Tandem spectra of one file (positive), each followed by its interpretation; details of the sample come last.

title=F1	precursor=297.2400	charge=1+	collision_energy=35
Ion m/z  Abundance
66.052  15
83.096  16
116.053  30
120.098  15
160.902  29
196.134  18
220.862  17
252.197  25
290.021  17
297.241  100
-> Ion formula C16H34NaO3+; adduct and structure open. Another ion of the same compound would help confirm this. Some main peaks are unassigned, so the spectrum may be mixed. Observed at 7.9 min.

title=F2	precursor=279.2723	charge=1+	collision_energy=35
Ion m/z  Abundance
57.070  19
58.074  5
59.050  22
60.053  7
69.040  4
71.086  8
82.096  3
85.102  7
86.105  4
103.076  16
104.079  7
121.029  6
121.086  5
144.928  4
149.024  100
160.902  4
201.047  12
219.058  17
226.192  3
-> Ion formula C15H36NO3+; adduct and structure open. What was isolated is the M+1 isotope of that ion. The spectrum may be mixed. Observed at 7.9 min.

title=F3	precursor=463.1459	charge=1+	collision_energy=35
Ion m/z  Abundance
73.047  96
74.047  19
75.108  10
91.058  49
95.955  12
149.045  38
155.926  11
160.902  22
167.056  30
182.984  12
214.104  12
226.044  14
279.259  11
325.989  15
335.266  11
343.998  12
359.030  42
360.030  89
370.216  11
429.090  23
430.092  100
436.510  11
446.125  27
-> Reads as siloxane background ion. Observed at 8.0 min.

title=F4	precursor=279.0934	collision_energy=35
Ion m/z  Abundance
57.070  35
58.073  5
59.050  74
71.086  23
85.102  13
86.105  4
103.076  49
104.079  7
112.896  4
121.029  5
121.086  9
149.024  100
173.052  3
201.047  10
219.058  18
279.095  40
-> Best ion formula, uncertain: C18H16OP+. The spectrum may be mixed. Observed at 8.0 min.

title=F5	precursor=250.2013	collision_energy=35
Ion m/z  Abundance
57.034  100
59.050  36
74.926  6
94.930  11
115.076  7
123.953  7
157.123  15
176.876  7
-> Best ion formula, uncertain: C12H28NO4+. Observed at 8.0 min.
Possible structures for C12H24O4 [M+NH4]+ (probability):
- C=CCOCC(C)OCC(C)OCC(C)O (0.31)
- 2-[2-(2-prop-2-enoxypropoxy)propoxy]propan-1-ol, C=CCOC(C)COC(C)COC(C)CO (0.05)
- not listed (0.64)
Fragment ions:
- 57.034 C3H5O+
- 59.050 C3H7O+
- 115.076 C6H11O2+
- 157.123 C9H17O2+

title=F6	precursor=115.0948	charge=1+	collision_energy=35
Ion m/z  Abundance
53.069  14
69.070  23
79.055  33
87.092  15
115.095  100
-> Ion formula C6H12NO+; adduct and structure open. What was isolated is the M+1 isotope of that ion. The spectrum may be mixed. Observed at 8.0 min.

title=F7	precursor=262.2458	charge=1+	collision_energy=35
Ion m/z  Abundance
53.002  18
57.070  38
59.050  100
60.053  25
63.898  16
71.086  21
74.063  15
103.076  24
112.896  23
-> C15H33O3+; most likely C15H32O3 as [M+H]+. No structure assigned. Class: Organooxygen compounds. What was isolated is the M+1 isotope of that ion. Observed at 8.0 min.

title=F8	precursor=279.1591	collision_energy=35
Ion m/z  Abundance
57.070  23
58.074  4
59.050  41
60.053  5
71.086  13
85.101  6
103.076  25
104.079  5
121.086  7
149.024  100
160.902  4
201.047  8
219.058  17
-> C16H23O4+; most likely C16H22O4 as [M+H]+. No structure assigned. Class: Benzene and substituted derivatives. The spectrum may be mixed. Observed at 8.0 min.
Possible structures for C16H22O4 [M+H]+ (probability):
- Octyl hydrogen phthalate, CCCCCCCCOC(=O)c1ccccc1C(=O)O (0.16)
- Diisobutyl phthalate, CC(C)COC(=O)c1ccccc1C(=O)OCC(C)C (0.04)
- Dibutyl phthalate, CCCCOC(=O)c1ccccc1C(=O)OCCCC (0.04)
- not listed (0.76)
Fragment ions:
- 57.070 C4H9+
- 59.050 C3H7O+
- 71.086 C5H11+
- 85.101 C6H13+
- 103.076 C5H11O2+
- 121.086 C5H13O3+
- 149.024 C8H5O3+

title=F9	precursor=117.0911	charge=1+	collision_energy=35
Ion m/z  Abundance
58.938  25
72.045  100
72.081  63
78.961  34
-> Ion formula C6H13O2+; adduct and structure open. May be an in-source fragment. Some main peaks are unassigned, so the spectrum may be mixed. Observed at 8.0 min.

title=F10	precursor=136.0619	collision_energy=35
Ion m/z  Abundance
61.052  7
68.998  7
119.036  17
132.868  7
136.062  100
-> Ion formula C5H6N5+; adduct and structure open. Observed at 8.0 min.

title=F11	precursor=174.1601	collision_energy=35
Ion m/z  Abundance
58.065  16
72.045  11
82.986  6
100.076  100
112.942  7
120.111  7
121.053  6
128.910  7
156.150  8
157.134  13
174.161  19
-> [M+H]+ of C8H19N3O; best candidate, uncertain: N-[3-(3-aminopropylamino)propyl]acetamide, CC(=O)NCCCNCCCN. Class: Carboxylic acids and derivatives. Observed at 8.0 min.
Possible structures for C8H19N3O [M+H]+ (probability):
- N-[3-(3-aminopropylamino)propyl]acetamide, CC(=O)NCCCNCCCN (0.51)
- not listed (0.49)
Fragment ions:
- 58.065 C3H8N+
- 72.045 C3H6NO+
- 100.076 C5H10NO+
- 156.150 C8H18N3+
- 157.134 C8H17N2O+
- 174.161 precursor

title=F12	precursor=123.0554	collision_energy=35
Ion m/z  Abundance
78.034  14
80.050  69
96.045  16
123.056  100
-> [M+H]+ of C6H6N2O; probably Nicotinamide, NC(=O)c1cccnc1 or a near isomer. Class: Pyridines and derivatives. Observed at 8.0 min.
Possible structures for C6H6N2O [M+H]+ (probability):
- Nicotinamide, NC(=O)c1cccnc1 (0.45)
- not listed (0.55)
Fragment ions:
- 78.034 C5H4N+
- 80.050 C5H6N+
- 96.045 C5H6NO+
- 123.056 precursor

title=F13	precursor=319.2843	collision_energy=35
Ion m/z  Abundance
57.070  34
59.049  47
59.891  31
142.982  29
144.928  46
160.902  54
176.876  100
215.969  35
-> Best ion formula, uncertain: C18H39O4+. Another ion of the same compound would help confirm this. Some main peaks are unassigned, so the spectrum may be mixed. Observed at 8.0 min.

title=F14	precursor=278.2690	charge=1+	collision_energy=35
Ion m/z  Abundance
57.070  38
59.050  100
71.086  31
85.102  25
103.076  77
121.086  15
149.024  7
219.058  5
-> Tentatively 1-[2-(2-methoxyethoxy)ethoxy]decane, CCCCCCCCCCOCCOCCOC or a related isomer (C15H32O3, [M+NH4]+). Class: Organooxygen compounds. Observed at 8.0 min.
Possible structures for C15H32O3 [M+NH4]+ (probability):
- 1-[2-(2-methoxyethoxy)ethoxy]decane, CCCCCCCCCCOCCOCCOC (0.52)
- 2-(1-decoxypropan-2-yloxy)ethanol, CCCCCCCCCCOCC(C)OCCO (0.04)
- not listed (0.44)
Fragment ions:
- 57.070 C4H9+
- 59.050 C3H7O+
- 71.086 C5H11+
- 85.102 C6H13+
- 103.076 C5H11O2+
- 121.086 C5H13O3+

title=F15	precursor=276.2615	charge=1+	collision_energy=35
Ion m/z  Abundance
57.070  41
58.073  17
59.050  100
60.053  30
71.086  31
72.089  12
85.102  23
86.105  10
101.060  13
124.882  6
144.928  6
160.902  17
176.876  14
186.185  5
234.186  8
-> C16H35O3+; most likely C16H34O3 as [M+H]+. No structure assigned. What was isolated is the M+1 isotope of that ion. Observed at 8.0 min.

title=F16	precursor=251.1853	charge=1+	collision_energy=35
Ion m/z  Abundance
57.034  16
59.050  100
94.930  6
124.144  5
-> [M+H]+ of C12H26O5, probably Tetrapropylene glycol, CC(O)COC(C)COC(C)COC(C)CO. Class: Organooxygen compounds. Observed at 8.0 min.
Possible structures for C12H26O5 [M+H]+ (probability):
- Tetrapropylene glycol, CC(O)COC(C)COC(C)COC(C)CO (0.71)
- CC(O)COC(C)COCC(C)OCC(C)O (0.05)
- not listed (0.24)
Fragment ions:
- 57.034 C3H5O+
- 59.050 C3H7O+

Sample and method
Organism or sample type: Vibrio cholerae
Acquired on: Thermo Fusion Orbitrap
Study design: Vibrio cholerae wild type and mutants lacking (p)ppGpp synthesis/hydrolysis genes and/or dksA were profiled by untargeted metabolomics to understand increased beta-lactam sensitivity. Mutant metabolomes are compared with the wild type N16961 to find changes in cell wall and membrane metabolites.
Method: hilic pos
Strain: N16961 background
Material: bacterial cells
Sample: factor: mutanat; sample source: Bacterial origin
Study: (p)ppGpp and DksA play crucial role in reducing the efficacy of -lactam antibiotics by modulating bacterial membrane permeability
